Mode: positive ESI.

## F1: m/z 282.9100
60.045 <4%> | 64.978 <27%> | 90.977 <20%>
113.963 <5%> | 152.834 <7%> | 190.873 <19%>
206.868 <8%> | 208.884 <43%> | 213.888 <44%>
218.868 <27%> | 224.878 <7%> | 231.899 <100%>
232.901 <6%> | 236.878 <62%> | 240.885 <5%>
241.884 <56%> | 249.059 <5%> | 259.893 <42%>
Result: Reads as inorganic or metal-containing ion. Confidence 0.80. Retention time: 11.9 min.

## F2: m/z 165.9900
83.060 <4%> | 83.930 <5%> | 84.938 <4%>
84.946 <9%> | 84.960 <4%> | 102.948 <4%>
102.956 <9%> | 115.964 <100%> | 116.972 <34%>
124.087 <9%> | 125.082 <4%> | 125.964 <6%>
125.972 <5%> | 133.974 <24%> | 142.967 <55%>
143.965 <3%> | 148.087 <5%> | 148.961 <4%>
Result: Reads as inorganic or metal-containing ion. Confidence 0.80. Retention time: 11.9 min.

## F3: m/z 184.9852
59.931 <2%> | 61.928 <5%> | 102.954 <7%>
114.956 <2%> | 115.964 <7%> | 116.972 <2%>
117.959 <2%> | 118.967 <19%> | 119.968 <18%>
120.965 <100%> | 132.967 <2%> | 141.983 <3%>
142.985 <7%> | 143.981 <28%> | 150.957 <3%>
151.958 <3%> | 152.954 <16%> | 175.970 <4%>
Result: Reads as inorganic or metal-containing ion. Confidence 0.80. Retention time: 11.9 min.

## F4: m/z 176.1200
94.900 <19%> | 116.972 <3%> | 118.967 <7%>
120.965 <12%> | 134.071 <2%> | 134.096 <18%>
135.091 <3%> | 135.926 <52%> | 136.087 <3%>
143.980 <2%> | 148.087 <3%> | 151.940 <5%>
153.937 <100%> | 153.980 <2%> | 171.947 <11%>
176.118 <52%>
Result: Reads as inorganic or metal-containing ion. Confidence 0.80. Retention time: 11.9 min.

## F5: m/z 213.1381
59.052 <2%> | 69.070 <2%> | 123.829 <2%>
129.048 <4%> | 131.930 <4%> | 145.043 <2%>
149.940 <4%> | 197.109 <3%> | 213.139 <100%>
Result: Tentative composition C14H17N2+. This ion alone may not settle the call. Retention time: 11.7 min.

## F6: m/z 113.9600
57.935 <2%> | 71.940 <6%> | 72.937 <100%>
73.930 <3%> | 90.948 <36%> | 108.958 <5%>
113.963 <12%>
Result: Reads as inorganic or metal-containing ion. Confidence 0.80. Retention time: 11.9 min.

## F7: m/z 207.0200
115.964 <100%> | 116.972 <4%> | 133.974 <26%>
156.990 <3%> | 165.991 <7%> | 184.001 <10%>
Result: Reads as inorganic or metal-containing ion. A better scan would help confirm this. Confidence 0.78. Retention time: 11.9 min.

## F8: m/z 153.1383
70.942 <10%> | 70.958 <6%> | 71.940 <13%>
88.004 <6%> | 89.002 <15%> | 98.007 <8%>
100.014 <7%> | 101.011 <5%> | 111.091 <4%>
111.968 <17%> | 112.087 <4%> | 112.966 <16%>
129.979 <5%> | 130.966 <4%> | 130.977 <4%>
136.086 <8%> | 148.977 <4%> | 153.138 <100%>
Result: Ion formula C9H17N2+; adduct and structure open. A better scan would help confirm this. Retention time: 11.8 min.

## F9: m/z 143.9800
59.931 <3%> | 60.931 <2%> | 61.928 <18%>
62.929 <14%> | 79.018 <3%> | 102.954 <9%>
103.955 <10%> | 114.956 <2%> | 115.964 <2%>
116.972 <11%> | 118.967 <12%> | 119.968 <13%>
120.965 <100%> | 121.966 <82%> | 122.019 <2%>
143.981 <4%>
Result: Reads as inorganic or metal-containing ion. Confidence 0.80. Retention time: 11.9 min.

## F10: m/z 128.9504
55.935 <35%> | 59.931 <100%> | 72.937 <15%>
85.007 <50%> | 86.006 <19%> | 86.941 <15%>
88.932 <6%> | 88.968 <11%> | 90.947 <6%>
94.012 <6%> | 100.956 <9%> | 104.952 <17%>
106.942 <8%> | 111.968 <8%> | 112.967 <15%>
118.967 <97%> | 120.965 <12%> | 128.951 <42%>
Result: Reads as inorganic or metal-containing ion. Confidence 0.80. Retention time: 11.9 min.

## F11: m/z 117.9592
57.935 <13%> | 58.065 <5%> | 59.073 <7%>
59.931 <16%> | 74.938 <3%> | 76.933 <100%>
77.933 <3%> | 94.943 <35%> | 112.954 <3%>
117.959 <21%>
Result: Reads as inorganic or metal-containing ion. Confidence 0.80. Retention time: 11.9 min.

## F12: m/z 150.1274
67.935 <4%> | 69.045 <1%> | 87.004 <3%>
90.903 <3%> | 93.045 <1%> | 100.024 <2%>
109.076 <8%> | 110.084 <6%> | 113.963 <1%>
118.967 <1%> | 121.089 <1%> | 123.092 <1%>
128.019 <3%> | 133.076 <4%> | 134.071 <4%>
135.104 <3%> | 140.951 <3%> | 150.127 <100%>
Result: Tentative composition C10H16N+. Retention time: 11.9 min.

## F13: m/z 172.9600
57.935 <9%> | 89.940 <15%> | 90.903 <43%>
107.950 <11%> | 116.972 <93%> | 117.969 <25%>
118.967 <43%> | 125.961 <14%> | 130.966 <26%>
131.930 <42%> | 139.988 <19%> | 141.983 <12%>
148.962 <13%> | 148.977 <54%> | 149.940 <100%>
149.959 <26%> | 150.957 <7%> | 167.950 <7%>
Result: Reads as inorganic or metal-containing ion. Confidence 0.80. Retention time: 11.9 min.

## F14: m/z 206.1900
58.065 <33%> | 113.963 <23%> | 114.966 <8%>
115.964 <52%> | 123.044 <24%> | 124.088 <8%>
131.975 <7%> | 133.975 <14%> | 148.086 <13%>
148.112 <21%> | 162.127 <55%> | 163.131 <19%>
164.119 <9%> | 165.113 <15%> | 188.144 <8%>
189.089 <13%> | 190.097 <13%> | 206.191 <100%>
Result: Tentative composition C14H24N+. Retention time: 11.8 min.

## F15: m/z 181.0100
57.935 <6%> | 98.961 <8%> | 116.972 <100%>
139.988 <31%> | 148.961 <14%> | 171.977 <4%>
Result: Reads as inorganic or metal-containing ion. Confidence 0.80. Retention time: 11.8 min.

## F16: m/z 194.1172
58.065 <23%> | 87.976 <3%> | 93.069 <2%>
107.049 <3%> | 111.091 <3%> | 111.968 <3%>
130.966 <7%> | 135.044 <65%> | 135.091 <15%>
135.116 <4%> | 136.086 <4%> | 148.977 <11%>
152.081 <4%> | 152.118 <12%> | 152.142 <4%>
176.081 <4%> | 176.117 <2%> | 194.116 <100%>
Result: Ion C11H16NO2+, likely [M+H]+ of C11H15NO2; structure open. A better scan would help confirm this. Confidence 0.76. Retention time: 11.8 min.
Annotated peaks: 58.065 C3H8N+ (loss of C8H8O2); 107.049 C7H7O+ (loss of C4H9NO); 135.044 C8H7O2+ (loss of C3H9N); 135.116 C10H15+ (loss of CHNO2); 194.116 C11H16NO2+ precursor

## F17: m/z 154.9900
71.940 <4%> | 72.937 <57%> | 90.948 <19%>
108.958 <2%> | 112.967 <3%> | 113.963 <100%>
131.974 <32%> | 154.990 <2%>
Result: Reads as inorganic or metal-containing ion. Confidence 0.80. Retention time: 11.9 min.

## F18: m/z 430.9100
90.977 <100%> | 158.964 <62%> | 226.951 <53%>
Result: Reads as inorganic or metal-containing ion. Confidence 0.80. Retention time: 11.8 min.

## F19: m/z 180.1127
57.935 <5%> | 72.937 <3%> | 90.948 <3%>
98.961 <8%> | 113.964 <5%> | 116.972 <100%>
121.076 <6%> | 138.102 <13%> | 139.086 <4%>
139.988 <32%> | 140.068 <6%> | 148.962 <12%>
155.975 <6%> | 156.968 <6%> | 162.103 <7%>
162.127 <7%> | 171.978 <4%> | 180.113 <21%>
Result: Tentative composition C9H14N3O+. A better scan would help confirm this. Much of the strong signal is not assigned to this ion. Retention time: 11.7 min.

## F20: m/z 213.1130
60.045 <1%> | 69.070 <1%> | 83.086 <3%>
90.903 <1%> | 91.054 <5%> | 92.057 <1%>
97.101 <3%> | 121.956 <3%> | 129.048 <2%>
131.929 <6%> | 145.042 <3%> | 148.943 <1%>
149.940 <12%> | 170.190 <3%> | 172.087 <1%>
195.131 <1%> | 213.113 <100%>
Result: Tentative composition C12H13N4+. A better scan would help confirm this. Retention time: 11.8 min.

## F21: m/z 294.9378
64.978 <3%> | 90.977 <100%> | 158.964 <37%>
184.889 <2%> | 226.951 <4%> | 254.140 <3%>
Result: Reads as inorganic or metal-containing ion. Confidence 0.80. Retention time: 11.8 min.

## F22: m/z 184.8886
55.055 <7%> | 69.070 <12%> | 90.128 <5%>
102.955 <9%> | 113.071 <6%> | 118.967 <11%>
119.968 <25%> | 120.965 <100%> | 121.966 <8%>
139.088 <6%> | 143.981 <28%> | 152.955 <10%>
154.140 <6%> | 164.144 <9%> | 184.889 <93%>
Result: Reads as inorganic or metal-containing ion. Confidence 0.80. Retention time: 11.8 min.

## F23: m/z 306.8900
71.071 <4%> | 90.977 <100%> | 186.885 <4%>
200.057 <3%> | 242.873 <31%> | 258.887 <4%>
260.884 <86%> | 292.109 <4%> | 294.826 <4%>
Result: Reads as inorganic or metal-containing ion. Confidence 0.80. Retention time: 11.9 min.

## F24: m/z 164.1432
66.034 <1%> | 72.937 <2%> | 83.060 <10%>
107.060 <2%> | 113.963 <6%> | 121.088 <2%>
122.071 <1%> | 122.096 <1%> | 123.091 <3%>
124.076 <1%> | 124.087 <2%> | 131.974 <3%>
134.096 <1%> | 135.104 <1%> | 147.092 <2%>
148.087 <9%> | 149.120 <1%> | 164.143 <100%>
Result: Tentative composition C11H18N+. Retention time: 11.8 min.

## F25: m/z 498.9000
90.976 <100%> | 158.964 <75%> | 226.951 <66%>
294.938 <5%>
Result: Likely salt cluster ion: C7H3O10F6Na6+. Confidence 0.96. Retention time: 11.8 min.

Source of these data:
Species: Rattus
Instrument: Q Exactive
Preparation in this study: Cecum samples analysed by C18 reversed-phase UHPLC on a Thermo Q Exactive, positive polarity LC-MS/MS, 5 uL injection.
Material: cecum
Method: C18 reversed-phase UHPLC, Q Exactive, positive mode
Data set: SEED - Rat Cecum
Accession: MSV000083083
